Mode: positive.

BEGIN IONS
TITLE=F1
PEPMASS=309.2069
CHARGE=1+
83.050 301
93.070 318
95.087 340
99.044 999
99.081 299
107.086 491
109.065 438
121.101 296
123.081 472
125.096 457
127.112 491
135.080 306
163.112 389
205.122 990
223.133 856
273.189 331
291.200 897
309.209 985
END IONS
By mass alone: 163.112 C11H15O+, 135.080 C9H11O+, 127.112 C8H15O+, 125.096 C8H13O+, 123.081 C8H11O+, 121.101 C9H13+, 109.065 C7H9O+, 107.086 C8H11+, 99.081 C6H11O+, 99.044 C5H7O2+, 93.070 C7H9+, 83.050 C5H7O+. Formula: undetermined. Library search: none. Eluted at 3.7 min.

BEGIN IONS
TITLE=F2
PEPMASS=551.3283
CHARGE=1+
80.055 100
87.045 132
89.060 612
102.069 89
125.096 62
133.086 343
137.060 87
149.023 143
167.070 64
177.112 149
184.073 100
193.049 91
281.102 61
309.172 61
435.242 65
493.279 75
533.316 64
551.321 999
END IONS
By mass alone: 125.096 C8H13O+, 89.060 C4H9O2+, 87.045 C4H7O2+. Often a marker: 89.060 (polyethylene glycol unit); isomers are possible. Formula: undetermined. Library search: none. Eluted at 3.7 min.

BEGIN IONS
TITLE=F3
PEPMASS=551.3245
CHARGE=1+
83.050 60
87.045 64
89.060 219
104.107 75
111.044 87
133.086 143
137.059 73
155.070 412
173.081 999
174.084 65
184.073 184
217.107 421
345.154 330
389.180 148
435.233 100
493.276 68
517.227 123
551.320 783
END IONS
By mass alone: 155.070 C8H11O3+, 111.044 C6H7O2+, 104.107 C5H14NO+, 89.060 C4H9O2+, 87.045 C4H7O2+, 83.050 C5H7O+. Often a marker: 89.060 (polyethylene glycol unit); isomers are possible. Formula: undetermined. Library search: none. Eluted at 3.7 min.

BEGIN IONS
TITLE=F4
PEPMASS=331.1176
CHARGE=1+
81.071 96 C6H9+
93.070 68 C7H9+
95.086 111 C7H11+
107.086 68 C8H11+
109.102 73 C8H13+
121.103 61
133.103 59
137.060 442 C8H9O2+
149.060 65 C9H9O2+
167.070 404 C9H11O3+
183.080 85 C13H11O+
197.153 190
211.076 109 C14H11O2+
238.063 65 C15H10O3+•
256.073 59 C15H12O4+•
271.096 89 C16H15O4+ (loss of C2H4O2)
288.099 113 C16H16O5+•
331.117 999 precursor
END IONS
C18H19O6+; most likely C18H18O6 as [M+H]+. No structure assigned. Confidence 0.79. Eluted at 3.8 min.

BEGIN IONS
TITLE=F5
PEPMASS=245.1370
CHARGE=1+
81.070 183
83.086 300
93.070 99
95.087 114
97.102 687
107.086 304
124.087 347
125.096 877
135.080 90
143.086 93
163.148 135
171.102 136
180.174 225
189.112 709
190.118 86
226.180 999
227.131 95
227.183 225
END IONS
By mass alone: 171.102 C9H15O3+, 143.086 C11H11+, 125.096 C8H13O+, 124.087 C6H10N3+, 107.086 C8H11+, 97.102 C7H13+, 93.070 C7H9+, 83.086 C6H11+, 81.070 C6H9+. Formula: undetermined. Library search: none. Eluted at 3.8 min.

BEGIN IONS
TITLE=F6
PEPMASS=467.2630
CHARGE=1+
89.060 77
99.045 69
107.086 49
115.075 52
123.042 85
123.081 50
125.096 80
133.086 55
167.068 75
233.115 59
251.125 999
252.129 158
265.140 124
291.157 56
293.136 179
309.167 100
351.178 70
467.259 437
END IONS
By mass alone: 125.096 C8H13O+, 123.081 C8H11O+, 115.075 C6H11O2+, 99.045 C5H7O2+, 89.060 C4H9O2+. Formula: undetermined. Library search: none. Eluted at 3.7 min.

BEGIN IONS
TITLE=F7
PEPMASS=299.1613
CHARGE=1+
81.070 200 C6H9+
83.086 329 C6H11+
86.061 696
93.071 81 C7H9+
95.086 117 C7H11+
98.985 134 H4O4P+
101.096 541 C6H13O+
107.086 89 C8H11+
109.065 80 C7H9O+
112.076 112
123.117 999 C9H15+
127.112 173 C8H15O+
143.010 168 C2H8O5P+
168.138 409
181.067 97
199.073 869 C6H16O5P+
241.086 99
299.161 325 precursor
END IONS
Likely Bis(2-butoxyethyl) hydrogen phosphate, CCCCOCCOP(=O)(O)OCCOCCCC or a close isomer (C12H27O6P, [M+H]+). Likely class: Organic phosphoric acids and derivatives. A better scan would help confirm this. Confidence 0.75. Eluted at 3.7 min.
Chance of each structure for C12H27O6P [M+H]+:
Bis(2-butoxyethyl) hydrogen phosphate, CCCCOCCOP(=O)(O)OCCOCCCC (0.28)
not listed (0.72)

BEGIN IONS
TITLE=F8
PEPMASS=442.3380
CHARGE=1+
81.071 191 C6H9+
89.060 265 C4H9O2+
93.071 246
95.086 267 C7H11+
97.065 224 C6H9O+
99.044 415 C5H7O2+
107.086 333 C8H11+
109.066 252
109.103 218
115.076 320 C6H11O2+
117.091 999 C6H13O2+
121.101 191 C9H13+
123.081 198 C8H11O+
125.096 386 C8H13O+
127.075 262 C7H11O2+
135.080 195 C9H11O+
153.091 352 C9H13O2+
175.133 425 C9H19O3+
END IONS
Tentatively PPG (7), CC(O)COC(C)COC(C)COC(C)COC(C)COC(C)COC(C)CO or a related isomer (C21H44O8, [M+NH4]+). Confidence 0.51. Eluted at 3.7 min.
Chance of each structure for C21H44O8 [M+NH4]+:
PPG (7), CC(O)COC(C)COC(C)COC(C)COC(C)COC(C)COC(C)CO (0.21)
not listed (0.79)

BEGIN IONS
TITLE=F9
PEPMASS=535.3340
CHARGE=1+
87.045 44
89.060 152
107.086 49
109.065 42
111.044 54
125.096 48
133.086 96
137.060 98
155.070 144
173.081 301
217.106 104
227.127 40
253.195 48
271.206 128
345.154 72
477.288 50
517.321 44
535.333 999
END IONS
By mass alone: 155.070 C8H11O3+, 125.096 C8H13O+, 111.044 C6H7O2+, 109.065 C7H9O+, 107.086 C8H11+, 89.060 C4H9O2+, 87.045 C4H7O2+. Often a marker: 89.060 (polyethylene glycol unit); isomers are possible. Formula: undetermined. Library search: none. Eluted at 3.7 min.

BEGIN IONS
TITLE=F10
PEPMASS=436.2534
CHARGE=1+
83.086 315 C6H11+
97.102 225 C7H13+
101.060 206 C5H9O2+
111.044 338 C6H7O2+
111.081 228 C7H11O+
125.096 423 C8H13O+
129.055 582 C6H9O3+
147.065 539 C6H11O4+
175.096 473 C8H15O4+
189.112 505 C9H17O4+
201.112 999 C10H17O4+
213.112 624 C11H17O4+
227.128 752 C12H19O4+
231.122 862 C11H19O5+
245.138 926 C12H21O5+
383.206 251 C20H31O7+ (loss of 2 H2O + NH3)
401.217 695 C20H33O8+ (loss of H2O + NH3)
402.220 172
END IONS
Ion formula probably C20H38NO9+. Eluted at 3.8 min.

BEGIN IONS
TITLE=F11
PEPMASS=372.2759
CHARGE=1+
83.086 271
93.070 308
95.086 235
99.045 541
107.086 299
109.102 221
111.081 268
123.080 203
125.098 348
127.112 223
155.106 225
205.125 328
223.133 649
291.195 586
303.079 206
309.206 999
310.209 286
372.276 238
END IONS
By mass alone: 155.106 C9H15O2+, 127.112 C8H15O+, 123.080 C8H11O+, 111.081 C7H11O+, 109.102 C8H13+, 107.086 C8H11+, 99.045 C5H7O2+, 95.086 C7H11+, 93.070 C7H9+, 83.086 C6H11+. Formula: undetermined. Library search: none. Eluted at 3.7 min.

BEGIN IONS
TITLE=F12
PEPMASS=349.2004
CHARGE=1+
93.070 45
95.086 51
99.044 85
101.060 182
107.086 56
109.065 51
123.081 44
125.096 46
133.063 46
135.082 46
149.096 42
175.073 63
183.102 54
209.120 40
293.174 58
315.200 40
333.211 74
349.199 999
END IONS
By mass alone: 149.096 C10H13O+, 125.096 C8H13O+, 123.081 C8H11O+, 109.065 C7H9O+, 107.086 C8H11+, 101.060 C5H9O2+, 99.044 C5H7O2+, 95.086 C7H11+, 93.070 C7H9+. Formula: undetermined. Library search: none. Eluted at 3.6 min.

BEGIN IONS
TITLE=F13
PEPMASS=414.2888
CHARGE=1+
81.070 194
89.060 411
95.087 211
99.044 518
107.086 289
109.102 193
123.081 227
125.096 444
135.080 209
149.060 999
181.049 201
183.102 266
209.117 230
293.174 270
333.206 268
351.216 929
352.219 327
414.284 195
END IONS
By mass alone: 135.080 C9H11O+, 125.096 C8H13O+, 123.081 C8H11O+, 109.102 C8H13+, 107.086 C8H11+, 99.044 C5H7O2+, 89.060 C4H9O2+, 81.070 C6H9+. Often a marker: 89.060 (polyethylene glycol unit); isomers are possible. Formula: undetermined. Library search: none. Eluted at 3.7 min.

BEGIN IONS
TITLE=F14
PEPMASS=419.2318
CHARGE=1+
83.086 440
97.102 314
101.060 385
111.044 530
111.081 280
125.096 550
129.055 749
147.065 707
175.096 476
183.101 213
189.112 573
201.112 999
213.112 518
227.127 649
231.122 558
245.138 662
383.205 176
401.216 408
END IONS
Likely magnesium adduct ion: MgC17H36N4O4Cl+. Confidence 0.58. Eluted at 3.7 min.

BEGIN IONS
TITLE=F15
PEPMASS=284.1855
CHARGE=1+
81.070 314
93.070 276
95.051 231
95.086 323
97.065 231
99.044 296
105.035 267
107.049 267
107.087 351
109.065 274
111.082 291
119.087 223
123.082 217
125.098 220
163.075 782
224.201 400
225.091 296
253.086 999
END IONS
Composition C15H26NO4+; not identified further. A better scan would help confirm this. Some main peaks are unassigned, so the spectrum may be mixed. Eluted at 3.7 min.

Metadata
Organism: Homo sapiens
Instrument: Q Exactive
Preparation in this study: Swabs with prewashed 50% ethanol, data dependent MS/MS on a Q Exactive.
Material: skin or object surface swab
Extract: 50% ethanol swab
Dataset: MS Group 4 Person 4.1 through 4.4
